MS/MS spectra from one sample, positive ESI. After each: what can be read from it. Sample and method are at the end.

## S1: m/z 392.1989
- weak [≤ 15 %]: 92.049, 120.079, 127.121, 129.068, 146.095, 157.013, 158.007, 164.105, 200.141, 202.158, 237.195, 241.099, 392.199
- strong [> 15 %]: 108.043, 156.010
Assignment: Candidate ion formulas, none certain: C20H30N3O3S+, score 0.13. tR 5.1 min.

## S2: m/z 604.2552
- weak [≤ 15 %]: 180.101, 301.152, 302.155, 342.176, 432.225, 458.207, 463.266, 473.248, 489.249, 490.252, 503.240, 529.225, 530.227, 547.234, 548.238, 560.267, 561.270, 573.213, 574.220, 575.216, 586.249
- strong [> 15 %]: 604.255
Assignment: Tentatively CNC(=O)NC(C(=O)NC(Cc1ccccc1)CC(O)C(Cc1ccccc1)NC(=O)OCc1cncs1)C(C)C (C30H39N5O5S, [M+Na]+). Likely class: Carboxylic acids and derivatives. This ion alone may not settle the call. tR 4.8 min.
Peak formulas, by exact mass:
180.101 C10H14NO2+
529.225 C30H33N4O3S+ (loss of H6NNaO2)
560.267 C29H39N5NaO3S+ (loss of CO2)
573.213 C29H34N4NaO5S+ (loss of CH5N)
604.255 C30H39N5NaO5S+ precursor

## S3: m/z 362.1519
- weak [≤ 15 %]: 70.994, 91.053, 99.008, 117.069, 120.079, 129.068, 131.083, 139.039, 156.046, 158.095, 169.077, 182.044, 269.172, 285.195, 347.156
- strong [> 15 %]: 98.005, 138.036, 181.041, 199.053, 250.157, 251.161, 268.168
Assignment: Candidate ion formulas, none certain: C18H24N3O3S+, score 0.39. tR 5.0 min.

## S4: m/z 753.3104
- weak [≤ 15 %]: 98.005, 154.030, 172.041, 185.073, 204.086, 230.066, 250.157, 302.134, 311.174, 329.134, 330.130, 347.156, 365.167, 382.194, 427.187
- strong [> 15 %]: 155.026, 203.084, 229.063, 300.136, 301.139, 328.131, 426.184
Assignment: Tentatively CC(C)C(NC(=O)N(C)Cc1csc(C(C)(O)CO)n1)C(=O)NC(Cc1ccccc1)CC(O)C(Cc1ccccc1)NC(=O)OCc1cncs1 (C37H48N6O7S2, [M+H]+). tR 4.9 min.
Chance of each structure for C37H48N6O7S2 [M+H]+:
CC(C)C(NC(=O)N(C)Cc1csc(C(C)(O)CO)n1)C(=O)NC(Cc1ccccc1)CC(O)C(Cc1ccccc1)NC(=O)OCc1cncs1, p=63%
CC(C)C(NC(=O)N(C)Cc1csc(C(C)(C)OO)n1)C(=O)NC(Cc1ccccc1)CC(O)C(Cc1ccccc1)NC(=O)OCc1cncs1, p=8%
none of these, p=29%
Peak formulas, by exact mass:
98.005 C4H4NS+
154.030 C7H8NOS+
155.026 C6H7N2OS+
172.041 C7H10NO2S+
185.073 C8H13N2OS+

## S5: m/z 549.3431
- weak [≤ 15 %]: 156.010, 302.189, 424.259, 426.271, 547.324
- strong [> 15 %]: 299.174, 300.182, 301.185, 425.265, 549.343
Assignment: C32H45N4O4+; most likely C32H44N4O4 as [M+H]+. No structure assigned. A better scan would help confirm this. tR 4.5 min.
Peak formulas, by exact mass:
425.265 C27H37O4+
549.343 C32H45N4O4+ precursor

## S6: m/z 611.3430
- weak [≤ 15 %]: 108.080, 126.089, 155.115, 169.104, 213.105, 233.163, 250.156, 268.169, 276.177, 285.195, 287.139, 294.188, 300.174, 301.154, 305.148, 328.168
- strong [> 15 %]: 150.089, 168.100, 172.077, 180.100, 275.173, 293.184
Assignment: C33H47N4O7+; most likely C33H46N4O7 as [M+H]+. No structure assigned. Likely class: Tetrapyrroles and derivatives. tR 4.8 min.
Peak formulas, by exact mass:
108.080 C7H10N+
150.089 C9H12NO+
155.115 C8H15N2O+
168.100 C9H14NO2+
180.100 C10H14NO2+
213.105 C6H17N2O6+
233.163 C14H21N2O+
250.156 C18H20N+
268.169 C18H22NO+
275.173 C16H23N2O2+
285.195 C18H25N2O+
328.168 C23H22NO+

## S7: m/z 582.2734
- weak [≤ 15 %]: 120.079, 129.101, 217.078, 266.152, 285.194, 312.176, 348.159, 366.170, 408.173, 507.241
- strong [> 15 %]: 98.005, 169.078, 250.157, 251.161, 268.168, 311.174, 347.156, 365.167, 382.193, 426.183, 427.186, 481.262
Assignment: Tentatively CNC(=O)NC(C(=O)NC(Cc1ccccc1)CC(O)C(Cc1ccccc1)NC(=O)OCc1cncs1)C(C)C (C30H39N5O5S, [M+H]+). Likely class: Carboxylic acids and derivatives. tR 4.8 min.
Chance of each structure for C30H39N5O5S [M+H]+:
CNC(=O)NC(C(=O)NC(Cc1ccccc1)CC(O)C(Cc1ccccc1)NC(=O)OCc1cncs1)C(C)C, p=65%
none of these, p=35%
Peak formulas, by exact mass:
98.005 C4H4NS+
120.079 C8H10N+
129.101 C6H13N2O+
169.078 C8H13N2S+
507.241 C28H35N4O3S+ (loss of C2H5NO2)

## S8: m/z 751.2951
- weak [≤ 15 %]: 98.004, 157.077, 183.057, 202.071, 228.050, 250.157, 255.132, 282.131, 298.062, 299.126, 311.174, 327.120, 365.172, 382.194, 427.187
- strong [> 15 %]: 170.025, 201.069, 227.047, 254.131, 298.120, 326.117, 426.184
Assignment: Tentative composition C37H47N6O7S2+. Likely class: Carboxylic acids and derivatives. tR 5.2 min.
Chance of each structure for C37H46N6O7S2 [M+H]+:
CC(C(=O)O)c1nc(CN(C)C(=O)NC(C(=O)NC(Cc2ccccc2)CC(O)C(Cc2ccccc2)NC(=O)OCc2cncs2)C(C)C)cs1 (in silico), p=16%
none of these, p=84%
Peak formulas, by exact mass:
98.004 C4H4NS+
157.077 C7H13N2S+
170.025 C7H8NO2S+
183.057 C8H11N2OS+

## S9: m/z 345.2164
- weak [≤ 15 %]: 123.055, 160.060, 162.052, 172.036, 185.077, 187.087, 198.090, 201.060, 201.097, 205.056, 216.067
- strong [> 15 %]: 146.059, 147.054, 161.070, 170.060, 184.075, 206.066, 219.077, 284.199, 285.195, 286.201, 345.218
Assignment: C20H29N2O3+; most likely C20H28N2O3 as [M+H]+. No structure assigned. tR 5.3 min.
Peak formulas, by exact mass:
123.055 C6H7N2O+
146.059 C9H8NO+
147.054 C8H7N2O+
161.070 C9H9N2O+
162.052 C9H8NO2+
172.036 C10H6NO2+
184.075 C12H10NO+
198.090 C13H12NO+
219.077 C11H11N2O3+
284.199 C19H26NO+ (loss of CH3NO2)
285.195 C18H25N2O+ (loss of C2H4O2)

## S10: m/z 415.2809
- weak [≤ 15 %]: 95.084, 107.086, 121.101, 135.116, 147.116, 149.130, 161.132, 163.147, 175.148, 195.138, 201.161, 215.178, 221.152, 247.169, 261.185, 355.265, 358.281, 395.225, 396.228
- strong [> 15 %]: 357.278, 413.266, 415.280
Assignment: Composition C24H40NaO4+; not identified further. Likely class: Steroids and steroid derivatives. tR 5.9 min.
Peak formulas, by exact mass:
95.084 C7H11+
107.086 C8H11+
121.101 C9H13+
135.116 C10H15+
147.116 C11H15+
161.132 C12H17+
163.147 C12H19+
175.148 C13H19+
195.138 C12H19O2+
215.178 C16H23+
221.152 C14H21O2+
247.169 C16H23O2+
261.185 C17H25O2+
357.278 C24H37O2+ (loss of H3NaO2)
415.280 C24H40NaO4+ precursor

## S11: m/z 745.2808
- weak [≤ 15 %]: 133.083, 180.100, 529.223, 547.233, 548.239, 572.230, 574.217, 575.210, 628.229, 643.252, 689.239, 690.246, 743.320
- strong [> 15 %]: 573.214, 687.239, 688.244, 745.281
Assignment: Tentative composition C36H46N6NaO6S2+. tR 5.0 min.
Chance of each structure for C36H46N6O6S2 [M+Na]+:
CC(C)C(NC(=O)NCc1csc(C(C)(C)O)n1)C(=O)NC(Cc1ccccc1)CC(O)C(Cc1ccccc1)NC(=O)OCc1cncs1 (in silico), p=17%
none of these, p=83%

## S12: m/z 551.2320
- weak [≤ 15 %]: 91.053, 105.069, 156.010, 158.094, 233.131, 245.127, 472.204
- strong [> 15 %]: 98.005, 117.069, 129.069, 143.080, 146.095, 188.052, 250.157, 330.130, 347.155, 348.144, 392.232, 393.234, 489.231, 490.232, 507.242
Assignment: Tentatively CC(C)C1NC(=O)N(C(Cc2ccccc2)CC(O)C(Cc2ccccc2)NC(=O)OCc2cncs2)C1=O (C29H34N4O5S, [M+H]+). tR 5.4 min.
Chance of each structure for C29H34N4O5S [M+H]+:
CC(C)C1NC(=O)N(C(Cc2ccccc2)CC(O)C(Cc2ccccc2)NC(=O)OCc2cncs2)C1=O, p=68%
CC(C)C1NC(=O)N(C(Cc2ccccc2)CC(O)C(Cc2ccccc2)N(Cc2cncs2)C(=O)O)C1=O, p=5%
none of these, p=27%
Peak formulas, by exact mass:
91.053 C7H7+
98.005 C4H4NS+
105.069 C8H9+
117.069 C9H9+
129.069 C10H9+
143.080 C6H11N2O2+
146.095 C10H12N+
156.010 C6H6NO2S+
158.094 C11H12N+
507.242 C28H35N4O3S+ (loss of CO2)

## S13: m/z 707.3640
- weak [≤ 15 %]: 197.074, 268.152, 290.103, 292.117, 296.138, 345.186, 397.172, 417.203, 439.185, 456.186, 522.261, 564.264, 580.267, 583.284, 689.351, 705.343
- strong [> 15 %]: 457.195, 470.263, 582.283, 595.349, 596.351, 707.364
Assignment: Precursor loses H2O to 689.351. Candidate ion formulas, none certain: C43H51N2O7+, score 0.17. tR 4.9 min.

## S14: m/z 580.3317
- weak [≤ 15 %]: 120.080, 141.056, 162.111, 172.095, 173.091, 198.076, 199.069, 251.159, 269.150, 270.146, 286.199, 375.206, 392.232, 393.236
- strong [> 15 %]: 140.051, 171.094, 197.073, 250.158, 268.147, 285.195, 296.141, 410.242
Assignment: Tentatively CC(C)c1nc(CN(C)C(=O)NC(C(=O)NC(Cc2ccccc2)CC(O)C(N)Cc2ccccc2)C(C)C)cs1 or a related isomer (C32H45N5O3S, [M+H]+). Likely class: Carboxylic acids and derivatives. tR 5.1 min.
Chance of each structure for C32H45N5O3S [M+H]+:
CC(C)c1nc(CN(C)C(=O)NC(C(=O)NC(Cc2ccccc2)CC(O)C(N)Cc2ccccc2)C(C)C)cs1, p=48%
none of these, p=52%
Peak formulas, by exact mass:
120.080 C8H10N+
140.051 C7H10NS+
171.094 C8H15N2S+
197.073 C9H13N2OS+
268.147 C13H22N3OS+
270.146 C17H20NO2+

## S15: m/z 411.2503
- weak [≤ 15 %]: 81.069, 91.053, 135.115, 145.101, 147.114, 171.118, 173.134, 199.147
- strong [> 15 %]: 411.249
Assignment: C24H36NaO4+; most likely C24H36O4 as [M+Na]+. No structure assigned. A better scan would help confirm this. tR 5.7 min.
Chance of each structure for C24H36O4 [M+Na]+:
3,12-Diketocholanic acid, CC(CCC(=O)O)C1CCC2C3CCC4CC(=O)CCC4(C)C3CC(=O)C12C, p=40%
3,7-Diketocholanic acid, CC(CCC(=O)O)C1CCC2C3C(=O)CC4CC(=O)CCC4(C)C3CCC12C, p=9%
7,12-Dioxo-5beta-cholan-24-oic acid, CC(CCC(=O)O)C1CCC2C3C(=O)CC4CCCCC4(C)C3CC(=O)C12C, p=4%
CC(CCCO)C1CCC2C3C(=O)CC4CC(=O)CCC4(C)C3CC(=O)C12C, p=3%
none of these, p=44%
Peak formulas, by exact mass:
81.069 C6H9+
91.053 C7H7+
135.115 C10H15+
145.101 C11H13+
199.147 C15H19+
411.249 C24H36NaO4+ precursor

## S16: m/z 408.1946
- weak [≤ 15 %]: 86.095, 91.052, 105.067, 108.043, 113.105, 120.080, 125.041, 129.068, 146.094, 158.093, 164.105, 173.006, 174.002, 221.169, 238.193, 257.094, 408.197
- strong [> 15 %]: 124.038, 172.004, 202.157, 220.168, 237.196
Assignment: Tentatively CC(C)CN(CC(O)C(N)Cc1ccccc1)S(=O)(=O)c1ccc(N)c(O)c1 or a related isomer (C20H29N3O4S, [M+H]+). Likely class: Benzene and substituted derivatives. tR 4.9 min.
Chance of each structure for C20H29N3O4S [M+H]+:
CC(C)CN(CC(O)C(N)Cc1ccccc1)S(=O)(=O)c1ccc(N)c(O)c1, p=27%
CC(C)CN(CC(O)C(N)Cc1ccccc1)S(=O)(=O)c1ccc(O)c(N)c1, p=11%
CC(C)CN(CC(O)C(N)Cc1ccccc1)S(=O)(=O)c1ccc(NO)cc1, p=4%
none of these, p=58%
Peak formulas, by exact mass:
86.095 C5H12N+
108.043 C6H6NO+
120.080 C8H10N+
124.038 C6H6NO2+
129.068 C10H9+
146.094 C10H12N+
164.105 C10H14NO+
172.004 C6H6NO3S+
202.157 C14H20N+
237.196 C14H25N2O+

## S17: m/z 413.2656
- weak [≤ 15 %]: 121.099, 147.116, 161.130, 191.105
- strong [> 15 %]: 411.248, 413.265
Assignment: Composition C24H38NaO4+; not identified further. This ion alone may not settle the call. tR 5.6 min.

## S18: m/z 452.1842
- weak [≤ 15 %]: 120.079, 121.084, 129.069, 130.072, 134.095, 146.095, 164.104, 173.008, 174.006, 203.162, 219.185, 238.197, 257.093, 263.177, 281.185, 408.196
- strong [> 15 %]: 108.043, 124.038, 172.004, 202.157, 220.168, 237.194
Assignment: Tentative composition C21H30N3O6S+. Likely class: Benzene and substituted derivatives. tR 4.9 min.
Peak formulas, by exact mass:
108.043 C6H6NO+
120.079 C8H10N+
124.038 C6H6NO2+
129.069 C10H9+
146.095 C10H12N+
164.104 C10H14NO+
172.004 C6H6NO3S+
202.157 C14H20N+
237.194 C14H25N2O+
408.196 C20H30N3O4S+ (loss of CO2)

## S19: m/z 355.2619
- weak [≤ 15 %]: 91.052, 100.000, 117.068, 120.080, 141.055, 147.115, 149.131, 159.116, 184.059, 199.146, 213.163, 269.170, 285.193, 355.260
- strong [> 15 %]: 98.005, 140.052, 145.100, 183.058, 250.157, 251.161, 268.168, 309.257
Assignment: Precursor loses CH2O2 to 309.257. Low-mass fragments fit 145.100 C11H13+, 120.080 C8H10N+, 100.000 C3H2NO3+. tR 5.6 min.

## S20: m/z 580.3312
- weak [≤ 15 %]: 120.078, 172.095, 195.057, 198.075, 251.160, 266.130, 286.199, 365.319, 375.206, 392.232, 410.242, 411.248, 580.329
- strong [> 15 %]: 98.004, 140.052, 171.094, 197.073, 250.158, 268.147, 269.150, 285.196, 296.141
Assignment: Tentatively CC(C)c1nc(CN(C)C(=O)NC(C(=O)NC(Cc2ccccc2)CC(O)C(N)Cc2ccccc2)C(C)C)cs1 or a related isomer (C32H45N5O3S, [M+H]+). Likely class: Carboxylic acids and derivatives. tR 6.0 min.
Chance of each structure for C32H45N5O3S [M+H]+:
CC(C)c1nc(CN(C)C(=O)NC(C(=O)NC(Cc2ccccc2)CC(O)C(N)Cc2ccccc2)C(C)C)cs1, p=46%
none of these, p=54%
Peak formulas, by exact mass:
98.004 C4H4NS+
120.078 C8H10N+
140.052 C7H10NS+
171.094 C8H15N2S+
195.057 C9H11N2OS+
197.073 C9H13N2OS+
266.130 C13H20N3OS+
268.147 C13H22N3OS+
365.319 C27H41+
580.329 C32H46N5O3S+ precursor

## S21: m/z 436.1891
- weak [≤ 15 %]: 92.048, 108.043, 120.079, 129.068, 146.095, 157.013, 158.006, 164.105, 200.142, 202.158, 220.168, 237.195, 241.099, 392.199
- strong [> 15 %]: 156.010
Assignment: Likely CC(C)CN(CC(O)C(Cc1ccccc1)NC(=O)O)S(=O)(=O)c1ccc(N)cc1 (C21H29N3O5S, [M+H]+). tR 5.1 min.
Chance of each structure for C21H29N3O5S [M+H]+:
CC(C)CN(CC(O)C(Cc1ccccc1)NC(=O)O)S(=O)(=O)c1ccc(N)cc1, p=74%
none of these, p=26%
Peak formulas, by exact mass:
92.048 C6H6N+ (piece *c1ccc(N)cc1)
108.043 C6H6NO+
120.079 C8H10N+
129.068 C10H9+
146.095 C10H12N+
156.010 C6H6NO2S+ (piece *S(=O)(=O)c1ccc(N)cc1)
202.158 C14H20N+
392.199 C20H30N3O3S+ (loss of CO2)

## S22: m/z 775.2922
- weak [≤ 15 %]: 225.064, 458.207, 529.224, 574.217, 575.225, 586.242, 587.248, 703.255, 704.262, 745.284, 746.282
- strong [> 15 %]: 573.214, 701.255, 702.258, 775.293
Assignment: Tentative composition C37H48N6NaO7S2+. A better scan would help confirm this. tR 4.9 min.
Chance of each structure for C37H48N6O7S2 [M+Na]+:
CC(C)C(NC(=O)N(C)Cc1csc(C(C)(O)CO)n1)C(=O)NC(Cc1ccccc1)CC(O)C(Cc1ccccc1)NC(=O)OCc1cncs1, p=24%
CC(C)C(NC(=O)N(C)Cc1csc(C(C)(C)OO)n1)C(=O)NC(Cc1ccccc1)CC(O)C(Cc1ccccc1)NC(=O)OCc1cncs1, p=18%
none of these, p=58%

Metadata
Species: Homo sapiens
MS platform: maXis
Study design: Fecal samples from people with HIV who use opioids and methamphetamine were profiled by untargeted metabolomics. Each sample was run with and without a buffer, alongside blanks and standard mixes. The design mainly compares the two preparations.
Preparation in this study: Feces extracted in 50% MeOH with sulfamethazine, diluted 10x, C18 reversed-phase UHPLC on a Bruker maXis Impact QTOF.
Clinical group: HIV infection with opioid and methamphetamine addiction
Method: C18 RP-UHPLC, Bruker maXis Impact
Treatment: no buffer
Extract: 50% methanol
Material: feces
Project: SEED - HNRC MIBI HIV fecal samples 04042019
